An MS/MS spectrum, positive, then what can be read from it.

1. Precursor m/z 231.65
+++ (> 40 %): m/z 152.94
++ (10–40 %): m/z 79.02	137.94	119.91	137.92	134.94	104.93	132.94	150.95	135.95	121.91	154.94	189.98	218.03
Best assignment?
Likely inorganic or metal-containing ion. A better scan would help confirm this. (p = 0.78). tR 1932 s.

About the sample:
Source: Brachypodium distachyon
Mass spectrometer: TripleTOF 6600
Preparation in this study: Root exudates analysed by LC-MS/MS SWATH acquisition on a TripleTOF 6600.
Method: LC-MS/MS SWATH, TripleTOF 6600
Material: root exudate
Dataset: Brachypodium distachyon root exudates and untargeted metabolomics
Tags: Untargeted metabolomics
